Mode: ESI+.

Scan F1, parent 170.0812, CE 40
strong (>30%): 72.081 [C4H10N+ (loss of C4H2O3)]
medium (5-30%): 111.092 124.087 134.060 [C8H8NO+ (loss of 2 H2O)] 152.071 [C8H10NO2+ (loss of H2O)]
weak (<5%): 68.050 70.065 [C4H8N+ (loss of C4H4O3)] 109.076 170.081 [C8H12NO3+ (precursor)]
Annotation: Tentatively pyridoxine, Cc1ncc(CO)c(CO)c1O (C8H11NO3, [M+H]+). The spectrum may be mixed. tR 759 s.
Ranked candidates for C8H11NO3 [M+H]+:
pyridoxine, Cc1ncc(CO)c(CO)c1O, p=61%
1-[3,4-bis(hydroxymethyl)-1H-pyrrol-2-yl]ethanone, CC(=O)c1[nH]cc(CO)c1CO, p=4%
not listed, p=35%

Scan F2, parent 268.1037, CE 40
strong (>30%): 136.062 [C5H6N5+ protonated adenine]
medium (5-30%): 85.028 [C4H5O2+ (loss of C6H9N5O2)] 106.050 [C3H8NO3+ (loss of C7H6N4O)]
weak (<5%): 60.045 [C2H6NO+] 61.029 69.033 73.028 79.032 84.044 87.981 88.040 97.029 100.075 102.055 245.189
Annotation: [M+H]+ of C10H13N5O4, probably Adenosine, Nc1ncnc2c1ncn2C1OC(CO)C(O)C1O. tR 761 s.
Ranked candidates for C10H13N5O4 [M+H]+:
Adenosine, Nc1ncnc2c1ncn2C1OC(CO)C(O)C1O, p=79%
not listed, p=21%

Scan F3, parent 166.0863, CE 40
strong (>30%): 120.081 [C8H10N+ (loss of CH2O2)]
medium (5-30%): 120.020 124.087 143.036 166.086 [C9H12NO2+ (precursor)]
weak (<5%): 78.990 103.054 [C8H7+ (loss of CH5NO2)] 107.060 114.901 119.019 131.049
Annotation: Ion C9H12NO2+, likely [M+H]+ of C9H11NO2; structure open. A better scan would help confirm this. tR 761 s.
Ranked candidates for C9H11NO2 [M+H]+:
Phenylalanine, NC(Cc1ccccc1)C(=O)O, p=33%
not listed, p=67%

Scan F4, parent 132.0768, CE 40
strong (>30%): 86.096 90.055 [C3H8NO2+ (loss of CH2N2)] 132.077 [C4H10N3O2+ (precursor)]
medium (5-30%): 69.070
weak (<5%): 85.050 87.055 [C3H7N2O+ (loss of CH3NO)] 110.130 114.067
Annotation: Tentatively Creatine, CN(CC(=O)O)C(=N)N (C4H9N3O2, [M+H]+). Likely class: Carboxylic acids and derivatives. tR 762 s.
Ranked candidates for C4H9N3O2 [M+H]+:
Creatine, CN(CC(=O)O)C(=N)N, p=58%
not listed, p=42%

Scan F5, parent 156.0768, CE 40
strong (>30%): 58.065 [C3H8N+ (loss of C3H2N2O2)]
medium (5-30%): 110.071 [C5H8N3+ (loss of CH2O2)]
weak (<5%): 56.050
Annotation: Tentatively histidine, NC(Cc1c[nH]cn1)C(=O)O (C6H9N3O2, [M+H]+). The spectrum may be mixed. tR 769 s.
Ranked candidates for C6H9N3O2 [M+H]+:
histidine, NC(Cc1c[nH]cn1)C(=O)O, p=51%
not listed, p=49%

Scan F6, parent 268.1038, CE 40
strong (>30%): 124.938 136.062 [C5H6N5+ (loss of C5H8O4)]
medium (5-30%): 207.972
weak (<5%): 53.029 62.982 106.024 109.014 113.122 141.969 148.935 164.930 167.980 185.990 210.126
Annotation: Ion formula C10H14N5O4+; adduct and structure open. A better scan would help confirm this. tR 785 s.
Ranked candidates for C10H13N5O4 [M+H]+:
Adenosine, Nc1ncnc2c1ncn2C1OC(CO)C(O)C1O, p=31%
2-(hydroxymethyl)-5-(2-imino-1H-purin-9-yl)oxolane-3,4-diol, N=c1nc2c(c[nH]1)ncn2C1OC(CO)C(O)C1O, p=4%
not listed, p=65%

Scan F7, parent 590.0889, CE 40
strong (>30%): 152.057 [C5H6N5O+]
medium (5-30%): 97.029 [C5H5O2+]
weak (<5%): 153.042 413.293
Annotation: Likely GDP-L-fucose, CC1OC(OP(=O)(O)OP(=O)(O)OCC2OC(n3cnc4c(=O)[nH]c(N)nc43)C(O)C2O)C(O)C(O)C1O or a close isomer (C16H25N5O15P2, [M+H]+). tR 787 s.
Ranked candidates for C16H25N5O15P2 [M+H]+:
GDP-L-fucose, CC1OC(OP(=O)(O)OP(=O)(O)OCC2OC(n3cnc4c(=O)[nH]c(N)nc43)C(O)C2O)C(O)C(O)C1O, p=21%
not listed, p=79%

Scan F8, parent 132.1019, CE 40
strong (>30%): 86.096 [C5H12N+ (loss of CH2O2)]
medium (5-30%): 69.070 [C5H9+ (loss of CH5NO2)]
weak (<5%): 132.102 [C6H14NO2+ (precursor)]
Annotation: [M+H]+ of C6H13NO2; a weak lead is Isoleucine, CCC(C)C(N)C(=O)O or something close to it. Likely class: Carboxylic acids and derivatives. tR 788 s.
Ranked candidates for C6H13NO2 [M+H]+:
Isoleucine, CCC(C)C(N)C(=O)O, p=26%
Leucine, CC(C)CC(N)C(=O)O, p=9%
Norleucine, CCCCC(N)C(=O)O, p=3%
not listed, p=62%

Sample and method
Species: Mus musculus
Mass spectrometer: Thermo Q Exactive Plus Orbitrap
Genotype: ApoE knockout
Material: bone marrow-derived macrophages
Treatment: untreated
Run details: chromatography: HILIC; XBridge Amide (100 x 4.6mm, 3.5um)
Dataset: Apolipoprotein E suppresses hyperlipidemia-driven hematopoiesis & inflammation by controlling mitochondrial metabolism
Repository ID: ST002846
